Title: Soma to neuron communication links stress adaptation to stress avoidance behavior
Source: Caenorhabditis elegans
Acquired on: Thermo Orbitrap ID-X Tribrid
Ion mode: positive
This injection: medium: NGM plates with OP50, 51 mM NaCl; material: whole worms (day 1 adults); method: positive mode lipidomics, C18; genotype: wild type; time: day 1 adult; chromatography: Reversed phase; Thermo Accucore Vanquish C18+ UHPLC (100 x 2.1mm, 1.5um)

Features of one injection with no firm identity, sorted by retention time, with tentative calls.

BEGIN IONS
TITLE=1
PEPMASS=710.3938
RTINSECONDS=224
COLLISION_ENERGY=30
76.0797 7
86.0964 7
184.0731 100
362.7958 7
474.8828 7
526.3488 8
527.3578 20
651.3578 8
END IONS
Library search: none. Formula: undetermined. Low-mass fragments fit 86.0964 C5H12N+.

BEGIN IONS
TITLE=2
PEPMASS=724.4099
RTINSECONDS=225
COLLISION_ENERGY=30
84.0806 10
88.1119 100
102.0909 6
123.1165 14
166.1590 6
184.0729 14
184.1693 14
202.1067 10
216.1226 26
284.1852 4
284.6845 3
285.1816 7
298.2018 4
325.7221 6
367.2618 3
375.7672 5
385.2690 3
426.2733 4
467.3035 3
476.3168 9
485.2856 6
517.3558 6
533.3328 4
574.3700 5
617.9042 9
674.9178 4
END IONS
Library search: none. Formula: undetermined. Low-mass fragments fit 166.1590 C11H20N+, 123.1165 C9H15+, 102.0909 C5H12NO+, 88.1119 C5H14N+, 84.0806 C5H10N+.

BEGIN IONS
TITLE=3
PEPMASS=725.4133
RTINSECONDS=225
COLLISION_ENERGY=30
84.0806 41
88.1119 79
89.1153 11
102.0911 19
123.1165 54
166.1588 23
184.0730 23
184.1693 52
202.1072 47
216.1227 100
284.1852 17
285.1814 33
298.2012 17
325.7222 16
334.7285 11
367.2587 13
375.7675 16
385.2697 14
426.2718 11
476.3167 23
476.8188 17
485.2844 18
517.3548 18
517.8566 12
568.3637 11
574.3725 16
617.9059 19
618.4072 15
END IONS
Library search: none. Ranked ion formulas (unconfirmed): C37H62N2O10P+ (85% of fragment height). Low-mass fragments fit 166.1588 C11H20N+, 123.1165 C9H15+, 102.0911 C5H12NO+, 88.1119 C5H14N+, 84.0806 C5H10N+. Often a marker: 84.0806 (lysine or pipecolate immonium); isomers are possible. The spectrum may be mixed.

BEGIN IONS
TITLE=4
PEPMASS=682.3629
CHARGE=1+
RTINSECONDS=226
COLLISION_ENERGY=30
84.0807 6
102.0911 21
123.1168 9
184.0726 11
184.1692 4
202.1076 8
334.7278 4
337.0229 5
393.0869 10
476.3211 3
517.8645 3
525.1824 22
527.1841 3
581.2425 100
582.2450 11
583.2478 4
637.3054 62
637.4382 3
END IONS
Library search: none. Formula: undetermined. Precursor loses C2H7N to 637.3054. Low-mass fragments fit 123.1168 C9H15+, 102.0911 C5H12NO+, 84.0807 C5H10N+.

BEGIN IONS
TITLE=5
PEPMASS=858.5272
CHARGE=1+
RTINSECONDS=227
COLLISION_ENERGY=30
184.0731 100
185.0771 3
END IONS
Tentative composition C46H78NNaO10P+. This ion alone may not settle the call.

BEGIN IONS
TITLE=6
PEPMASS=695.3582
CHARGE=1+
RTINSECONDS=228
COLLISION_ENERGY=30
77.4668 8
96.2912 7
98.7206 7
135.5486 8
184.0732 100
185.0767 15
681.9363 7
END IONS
Tentative composition C35H57N2O8P2+. This ion alone may not settle the call.
Peak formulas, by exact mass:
  184.0732 C5H15NO4P+

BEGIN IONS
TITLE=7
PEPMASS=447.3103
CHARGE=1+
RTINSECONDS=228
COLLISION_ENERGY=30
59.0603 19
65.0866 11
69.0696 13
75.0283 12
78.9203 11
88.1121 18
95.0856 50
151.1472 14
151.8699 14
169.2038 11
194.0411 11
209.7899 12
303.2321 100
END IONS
Tentative composition C27H43O5+. A better scan would help confirm this.
Peak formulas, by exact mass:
  303.2321 C20H31O2+
  151.1472 C11H19+
  95.0856 C7H11+
  69.0696 C5H9+

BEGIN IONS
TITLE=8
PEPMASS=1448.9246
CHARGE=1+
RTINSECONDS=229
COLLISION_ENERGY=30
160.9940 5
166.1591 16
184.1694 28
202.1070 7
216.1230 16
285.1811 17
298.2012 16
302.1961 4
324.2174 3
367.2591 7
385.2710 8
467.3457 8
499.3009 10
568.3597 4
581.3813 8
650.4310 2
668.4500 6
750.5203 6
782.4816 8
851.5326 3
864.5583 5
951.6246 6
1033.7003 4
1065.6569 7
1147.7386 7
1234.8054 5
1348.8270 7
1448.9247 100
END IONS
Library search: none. Formula: undetermined. Low-mass fragments fit 166.1591 C11H20N+.

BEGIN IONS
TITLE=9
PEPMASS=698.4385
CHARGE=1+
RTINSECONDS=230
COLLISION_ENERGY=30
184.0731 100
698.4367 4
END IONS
Tentative composition C35H66NNaO9P+. Class: Glycerophospholipids. This ion alone may not settle the call.

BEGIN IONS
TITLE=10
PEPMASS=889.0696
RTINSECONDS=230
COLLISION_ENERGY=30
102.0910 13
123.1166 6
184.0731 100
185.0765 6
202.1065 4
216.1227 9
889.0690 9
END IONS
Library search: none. Formula: undetermined. Low-mass fragments fit 123.1166 C9H15+, 102.0910 C5H12NO+. The spectrum may be mixed.

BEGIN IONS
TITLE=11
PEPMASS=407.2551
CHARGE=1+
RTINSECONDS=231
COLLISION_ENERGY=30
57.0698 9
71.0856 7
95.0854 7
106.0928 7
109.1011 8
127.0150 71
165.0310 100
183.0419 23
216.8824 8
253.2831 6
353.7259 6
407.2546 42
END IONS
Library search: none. Formula: undetermined. Low-mass fragments fit 109.1011 C8H13+, 95.0854 C7H11+, 71.0856 C5H11+, 57.0698 C4H9+.

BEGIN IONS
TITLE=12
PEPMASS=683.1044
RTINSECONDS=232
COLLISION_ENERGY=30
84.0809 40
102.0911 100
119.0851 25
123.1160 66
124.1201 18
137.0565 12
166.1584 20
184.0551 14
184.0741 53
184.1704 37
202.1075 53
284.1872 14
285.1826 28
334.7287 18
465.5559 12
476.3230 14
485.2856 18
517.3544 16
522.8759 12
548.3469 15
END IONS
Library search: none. Formula: undetermined. Low-mass fragments fit 166.1584 C11H20N+, 119.0851 C9H11+, 102.0911 C5H12NO+, 84.0809 C5H10N+. Often a marker: 84.0809 (lysine or pipecolate immonium); isomers are possible. The spectrum may be mixed.

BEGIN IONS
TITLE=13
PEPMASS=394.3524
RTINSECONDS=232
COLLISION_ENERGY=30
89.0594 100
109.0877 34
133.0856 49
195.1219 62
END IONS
Tentative composition C21H48NO5+. Class: Organooxygen compounds. The spectrum may be mixed.
Peak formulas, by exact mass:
  195.1219 C8H19O5+

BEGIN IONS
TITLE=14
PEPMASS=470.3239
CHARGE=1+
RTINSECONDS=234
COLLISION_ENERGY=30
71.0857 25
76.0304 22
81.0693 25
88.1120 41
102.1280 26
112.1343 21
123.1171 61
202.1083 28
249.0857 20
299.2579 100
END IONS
Tentative composition C22H49NO7P+. This ion alone may not settle the call. The spectrum may be mixed.
Peak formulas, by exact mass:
  299.2579 C18H35O3+
  123.1171 C9H15+
  102.1280 C6H16N+
  88.1120 C5H14N+
  81.0693 C6H9+
  71.0857 C5H11+

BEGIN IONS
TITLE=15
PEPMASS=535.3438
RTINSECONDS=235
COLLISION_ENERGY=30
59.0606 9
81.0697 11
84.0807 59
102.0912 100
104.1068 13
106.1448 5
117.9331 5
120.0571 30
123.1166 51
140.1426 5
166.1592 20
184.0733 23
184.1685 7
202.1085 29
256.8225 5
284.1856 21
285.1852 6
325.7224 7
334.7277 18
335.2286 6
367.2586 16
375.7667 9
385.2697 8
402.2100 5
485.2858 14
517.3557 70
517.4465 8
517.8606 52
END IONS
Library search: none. Formula: undetermined. Low-mass fragments fit 166.1592 C11H20N+, 123.1166 C9H15+, 104.1068 C5H14NO+, 102.0912 C5H12NO+, 84.0807 C5H10N+, 81.0697 C6H9+, 59.0606 C2H7N2+. Often a marker: 84.0807 (lysine or pipecolate immonium); isomers are possible. The spectrum may be mixed.

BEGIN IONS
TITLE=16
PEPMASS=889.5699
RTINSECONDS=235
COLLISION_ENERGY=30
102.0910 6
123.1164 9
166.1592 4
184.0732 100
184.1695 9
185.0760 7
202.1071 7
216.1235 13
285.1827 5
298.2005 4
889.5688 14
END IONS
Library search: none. Formula: undetermined. Low-mass fragments fit 123.1164 C9H15+, 102.0910 C5H12NO+. The spectrum may be mixed.

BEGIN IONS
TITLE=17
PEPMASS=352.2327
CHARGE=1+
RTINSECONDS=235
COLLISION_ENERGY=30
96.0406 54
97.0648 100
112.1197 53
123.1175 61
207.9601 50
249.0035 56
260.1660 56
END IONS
The ion is C16H34NO7+. A better scan would help confirm this. The spectrum may be mixed.

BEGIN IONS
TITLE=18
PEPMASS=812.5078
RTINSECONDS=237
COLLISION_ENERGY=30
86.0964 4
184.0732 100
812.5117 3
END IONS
Tentative composition C43H75NO11P+. This ion alone may not settle the call.
Peak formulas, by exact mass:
  812.5117 C43H75NO11P+ precursor
  184.0732 C5H15NO4P+

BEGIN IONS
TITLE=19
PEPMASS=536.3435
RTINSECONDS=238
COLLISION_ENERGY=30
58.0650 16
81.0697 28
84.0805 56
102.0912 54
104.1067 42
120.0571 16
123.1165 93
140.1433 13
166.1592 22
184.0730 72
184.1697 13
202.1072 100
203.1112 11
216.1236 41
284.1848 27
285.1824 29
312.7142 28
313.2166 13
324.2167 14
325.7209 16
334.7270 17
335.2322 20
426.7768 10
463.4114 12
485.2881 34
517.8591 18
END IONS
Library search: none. Formula: undetermined. Low-mass fragments fit 166.1592 C11H20N+, 140.1433 C9H18N+, 123.1165 C9H15+, 104.1067 C5H14NO+, 102.0912 C5H12NO+, 84.0805 C5H10N+, 81.0697 C6H9+, 58.0650 C3H8N+. Often a marker: 104.1067 (choline), 84.0805 (lysine or pipecolate immonium); isomers are possible. The spectrum may be mixed.
